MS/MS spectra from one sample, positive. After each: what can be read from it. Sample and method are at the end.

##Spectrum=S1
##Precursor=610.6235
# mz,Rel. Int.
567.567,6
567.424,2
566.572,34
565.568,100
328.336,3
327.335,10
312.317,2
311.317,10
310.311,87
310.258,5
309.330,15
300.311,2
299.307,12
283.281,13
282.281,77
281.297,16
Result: Ion formula probably C38H80N3O2+. Another ion of the same compound would help confirm this. Confidence 0.79. Retention 9.6 min.
Fragment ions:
- 565.568 = C36H73N2O2+ (C2H7N lost)
- 327.335 = C20H43N2O+
- 310.311 = C20H40NO+
- 299.307 = C18H39N2O+
- 282.281 = C18H36NO+
- 281.297 = C18H37N2+

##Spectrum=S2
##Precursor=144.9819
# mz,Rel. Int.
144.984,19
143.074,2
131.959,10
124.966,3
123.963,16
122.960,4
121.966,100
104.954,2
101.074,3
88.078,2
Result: Reads as inorganic or metal-containing ion. Confidence 0.80. Retention 9.9 min.

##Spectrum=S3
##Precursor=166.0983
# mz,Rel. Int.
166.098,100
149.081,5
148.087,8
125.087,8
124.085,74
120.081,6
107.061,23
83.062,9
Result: C8H12N3O+; most likely C8H11N3O as [M+H]+. No structure assigned. Confidence 0.86. Retention 9.9 min.
Chance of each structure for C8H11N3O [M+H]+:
- 0.09 N-(2,5-dimethylpyrimidin-4-yl)acetamide, CC(=O)Nc1nc(C)ncc1C (in silico)
- 0.04 CC(=O)Nc1cnc(C)nc1C (in silico)
- 0.04 CC(=O)Nc1nc(C)cnc1C (in silico)
- 0.83 none of these
Fragment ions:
- 166.098 = C8H12N3O+ (precursor)
- 148.087 = C8H10N3+ (H2O lost)
- 124.085 = C6H10N3+ (C2H2O lost)
- 107.061 = C6H7N2+ (C2H5NO lost)

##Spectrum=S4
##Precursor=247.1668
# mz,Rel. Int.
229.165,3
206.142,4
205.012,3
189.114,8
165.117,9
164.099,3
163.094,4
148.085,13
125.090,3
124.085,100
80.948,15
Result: Ion formula probably C12H19N6+. This scan alone may not settle the call. Confidence 0.90. Retention 9.9 min.
Fragment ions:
- 189.114 = C10H13N4+ (C2H6N2 lost)
- 124.085 = C6H10N3+ (C6H9N3 lost)

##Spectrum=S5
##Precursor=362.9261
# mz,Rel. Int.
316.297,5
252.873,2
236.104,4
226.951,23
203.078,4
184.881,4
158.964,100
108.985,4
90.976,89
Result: Probably not a sample metabolite as such: salt cluster ion, C5H5O10Na6+. Confidence 0.94. Retention 10.0 min.

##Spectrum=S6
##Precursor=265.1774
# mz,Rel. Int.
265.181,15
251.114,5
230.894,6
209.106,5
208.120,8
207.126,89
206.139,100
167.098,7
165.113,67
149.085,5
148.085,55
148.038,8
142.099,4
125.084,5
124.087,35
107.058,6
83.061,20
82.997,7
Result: Ion formula probably C12H21N6O+. Another ion of the same compound would help confirm this. Confidence 0.65. Retention 10.0 min.
Fragment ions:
- 208.120 = C9H14N5O+ (C3H7N lost)
- 206.139 = C10H16N5+ (C2H5NO lost)
- 165.113 = C8H13N4+ (C4H8N2O lost)
- 142.099 = C6H12N3O+ (C6H9N3 lost)
- 124.087 = C6H10N3+ (C6H11N3O lost)
- 83.061 = C4H7N2+ (C8H14N4O lost)

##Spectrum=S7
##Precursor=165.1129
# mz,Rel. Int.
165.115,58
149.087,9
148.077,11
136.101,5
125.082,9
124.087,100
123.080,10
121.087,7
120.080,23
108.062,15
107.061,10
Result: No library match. Tentative formulas, best first: C8H13N4+, score 0.47. Retention 10.0 min.

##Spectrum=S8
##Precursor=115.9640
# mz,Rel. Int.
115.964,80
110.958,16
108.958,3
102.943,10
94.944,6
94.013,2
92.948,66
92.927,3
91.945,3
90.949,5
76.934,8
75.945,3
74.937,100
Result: Reads as inorganic or metal-containing ion. Confidence 0.80. Retention 10.0 min.

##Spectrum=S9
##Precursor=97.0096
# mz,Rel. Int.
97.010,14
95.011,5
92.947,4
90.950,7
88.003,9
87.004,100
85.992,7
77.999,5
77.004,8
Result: Ion formula probably C2H3F2O2+. Some main peaks are unassigned, so the spectrum may be mixed. Retention 10.0 min.

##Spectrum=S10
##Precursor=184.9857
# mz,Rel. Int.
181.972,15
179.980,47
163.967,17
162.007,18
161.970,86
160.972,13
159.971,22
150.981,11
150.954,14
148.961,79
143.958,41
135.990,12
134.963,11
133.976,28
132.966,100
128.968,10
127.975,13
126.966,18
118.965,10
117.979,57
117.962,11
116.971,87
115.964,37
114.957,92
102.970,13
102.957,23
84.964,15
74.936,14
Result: Reads as inorganic or metal-containing ion. Confidence 0.80. Retention 10.1 min.

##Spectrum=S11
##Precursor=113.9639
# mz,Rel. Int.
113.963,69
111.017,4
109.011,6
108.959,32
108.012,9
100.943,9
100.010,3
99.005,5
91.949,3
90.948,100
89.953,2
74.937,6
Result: Reads as inorganic or metal-containing ion. Confidence 0.80. Retention 10.1 min.

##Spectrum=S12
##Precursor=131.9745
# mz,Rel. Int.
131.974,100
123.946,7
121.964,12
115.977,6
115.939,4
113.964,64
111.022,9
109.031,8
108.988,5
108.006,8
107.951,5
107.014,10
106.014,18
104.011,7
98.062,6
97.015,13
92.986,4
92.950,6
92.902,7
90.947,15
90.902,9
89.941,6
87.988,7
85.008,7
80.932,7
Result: Probably not a sample metabolite as such: iron adduct ion, FeC2H6NO2+. This scan alone may not settle the call. Confidence 0.95. Retention 10.1 min.

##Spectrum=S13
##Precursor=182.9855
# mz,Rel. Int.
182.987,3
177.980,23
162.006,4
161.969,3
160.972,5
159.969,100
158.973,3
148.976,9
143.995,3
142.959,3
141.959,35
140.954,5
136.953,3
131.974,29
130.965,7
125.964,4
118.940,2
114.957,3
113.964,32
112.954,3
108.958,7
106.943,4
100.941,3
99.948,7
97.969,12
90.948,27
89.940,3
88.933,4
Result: Reads as inorganic or metal-containing ion. Confidence 0.80. Retention 10.1 min.

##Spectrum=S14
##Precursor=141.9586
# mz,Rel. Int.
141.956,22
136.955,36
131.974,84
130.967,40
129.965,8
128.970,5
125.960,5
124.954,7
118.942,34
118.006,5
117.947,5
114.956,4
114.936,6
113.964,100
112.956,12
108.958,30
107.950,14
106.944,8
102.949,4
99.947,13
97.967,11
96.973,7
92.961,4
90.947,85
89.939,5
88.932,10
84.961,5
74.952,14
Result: Reads as inorganic or metal-containing ion. Confidence 0.80. Retention 10.2 min.

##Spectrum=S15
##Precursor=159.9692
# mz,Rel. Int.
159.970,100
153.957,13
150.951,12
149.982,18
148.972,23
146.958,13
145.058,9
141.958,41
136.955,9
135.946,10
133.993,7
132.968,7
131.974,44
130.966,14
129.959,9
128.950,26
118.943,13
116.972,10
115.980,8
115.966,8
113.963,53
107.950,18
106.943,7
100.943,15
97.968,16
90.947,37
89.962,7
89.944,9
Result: Reads as inorganic or metal-containing ion. This scan alone may not settle the call. Confidence 0.78. Retention 10.2 min.

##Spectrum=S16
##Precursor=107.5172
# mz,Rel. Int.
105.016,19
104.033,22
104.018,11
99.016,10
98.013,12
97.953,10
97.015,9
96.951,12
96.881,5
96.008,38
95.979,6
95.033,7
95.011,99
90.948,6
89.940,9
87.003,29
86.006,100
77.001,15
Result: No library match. Formula: undetermined. Retention 10.2 min.

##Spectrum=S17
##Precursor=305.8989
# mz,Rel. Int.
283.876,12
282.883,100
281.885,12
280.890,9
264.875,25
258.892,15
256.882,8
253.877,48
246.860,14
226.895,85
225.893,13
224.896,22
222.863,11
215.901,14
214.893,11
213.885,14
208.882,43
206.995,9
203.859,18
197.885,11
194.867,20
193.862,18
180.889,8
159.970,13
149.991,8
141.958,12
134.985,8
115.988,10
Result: Reads as inorganic or metal-containing ion. This scan alone may not settle the call. Confidence 0.78. Retention 10.2 min.

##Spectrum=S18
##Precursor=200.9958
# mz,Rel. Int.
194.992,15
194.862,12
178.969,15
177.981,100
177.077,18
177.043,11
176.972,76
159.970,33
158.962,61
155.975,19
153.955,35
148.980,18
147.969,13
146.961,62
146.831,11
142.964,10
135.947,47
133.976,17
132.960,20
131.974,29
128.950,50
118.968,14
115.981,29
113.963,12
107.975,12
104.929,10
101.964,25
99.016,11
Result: Reads as inorganic or metal-containing ion. Confidence 0.80. Retention 10.2 min.

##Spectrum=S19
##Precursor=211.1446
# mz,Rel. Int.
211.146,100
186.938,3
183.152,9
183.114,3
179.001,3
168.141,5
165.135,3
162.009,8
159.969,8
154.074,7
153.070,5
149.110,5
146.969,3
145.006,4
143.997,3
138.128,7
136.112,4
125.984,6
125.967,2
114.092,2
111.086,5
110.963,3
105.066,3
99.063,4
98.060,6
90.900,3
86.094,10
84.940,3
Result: Ion formula probably C11H19N2O2+. Retention 10.3 min.

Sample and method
Mass spectrometer: maXis 4G
This injection: run type: blank
Title: AMG Bloom Attack
